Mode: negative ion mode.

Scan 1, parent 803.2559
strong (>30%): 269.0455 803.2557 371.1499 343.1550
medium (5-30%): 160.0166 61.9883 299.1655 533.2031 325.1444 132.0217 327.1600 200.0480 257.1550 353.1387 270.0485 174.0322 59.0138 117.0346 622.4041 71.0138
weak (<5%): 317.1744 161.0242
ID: Ion formula probably C42H43O16-. CE 27.5.
Peak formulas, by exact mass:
803.2557 = C42H43O16- (precursor)
533.2031 = C27H33O11-
371.1499 = C21H23O6-
343.1550 = C20H23O5-
327.1600 = C20H23O4-
325.1444 = C20H21O4-
299.1655 = C19H23O3-
269.0455 = C15H9O5-
257.1550 = C17H21O2-
161.0242 = C9H5O3-
117.0346 = C8H5O-
71.0138 = C3H3O2-
59.0138 = C2H3O2-

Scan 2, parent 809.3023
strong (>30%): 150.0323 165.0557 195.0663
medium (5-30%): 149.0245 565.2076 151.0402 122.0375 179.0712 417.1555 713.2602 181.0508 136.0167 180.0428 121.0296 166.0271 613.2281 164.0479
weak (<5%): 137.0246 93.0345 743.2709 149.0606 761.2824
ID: Tentatively COc1cc(C(O)C(CO)Oc2c(OC)cc(C3OCC4C(c5cc(OC)c(OC(CO)C(O)c6ccc(O)c(OC)c6)c(OC)c5)OCC34)cc2OC)ccc1O or a related isomer (C42H50O16, [M-H]-). CE 27.5.
Peak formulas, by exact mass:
713.2602 = C40H41O12-
565.2076 = C31H33O10-
417.1555 = C22H25O8-
195.0663 = C10H11O4-
181.0508 = C9H9O4-
179.0712 = C10H11O3-
165.0557 = C9H9O3-
151.0402 = C8H7O3-
150.0323 = C8H6O3-•
149.0245 = C8H5O3-
137.0246 = C7H5O3-
122.0375 = C7H6O2-•
121.0296 = C7H5O2-
93.0345 = C6H5O-
Candidates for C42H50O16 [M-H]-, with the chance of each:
COc1cc(C(O)C(CO)Oc2c(OC)cc(C3OCC4C(c5cc(OC)c(OC(CO)C(O)c6ccc(O)c(OC)c6)c(OC)c5)OCC34)cc2OC)ccc1O (17%)
COc1cc(C(O)C(CO)Oc2ccc(C(O)C(CO)Oc3c(OC)cc(C4OCC5C(c6cc(OC)c(O)c(OC)c6)OCC45)cc3OC)cc2OC)ccc1O (8%)
COc1cc(C(O)C(CO)Oc2c(OC)cc(C3OCC4C(c5cc(OC)c(OC(CO)C(O)c6cccc(O)c6OC)c(OC)c5)OCC34)cc2OC)ccc1O (3%)
none of these (72%)

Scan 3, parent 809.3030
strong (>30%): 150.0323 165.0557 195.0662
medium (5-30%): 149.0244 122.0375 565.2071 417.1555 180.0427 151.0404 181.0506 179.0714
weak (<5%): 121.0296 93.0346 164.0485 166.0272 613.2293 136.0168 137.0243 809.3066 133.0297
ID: Tentatively COc1cc(C(O)C(CO)Oc2c(OC)cc(C3OCC4C(c5cc(OC)c(OC(CO)C(O)c6ccc(O)c(OC)c6)c(OC)c5)OCC34)cc2OC)ccc1O or a related isomer (C42H50O16, [M-H]-). CE 27.5.
Peak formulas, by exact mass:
809.3066 = C42H49O16- (precursor)
417.1555 = C22H25O8-
195.0662 = C10H11O4-
181.0506 = C9H9O4-
179.0714 = C10H11O3-
165.0557 = C9H9O3-
151.0404 = C8H7O3-
150.0323 = C8H6O3-•
149.0244 = C8H5O3-
122.0375 = C7H6O2-•
121.0296 = C7H5O2-
93.0346 = C6H5O-
Candidates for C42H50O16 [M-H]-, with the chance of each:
COc1cc(C(O)C(CO)Oc2c(OC)cc(C3OCC4C(c5cc(OC)c(OC(CO)C(O)c6ccc(O)c(OC)c6)c(OC)c5)OCC34)cc2OC)ccc1O (17%)
COc1cc(C(O)C(CO)Oc2ccc(C(O)C(CO)Oc3c(OC)cc(C4OCC5C(c6cc(OC)c(O)c(OC)c6)OCC45)cc3OC)cc2OC)ccc1O (8%)
COc1cc(C(O)C(CO)Oc2c(OC)cc(C3OCC4C(c5cc(OC)c(OC(CO)C(O)c6cccc(O)c6OC)c(OC)c5)OCC34)cc2OC)ccc1O (3%)
none of these (72%)
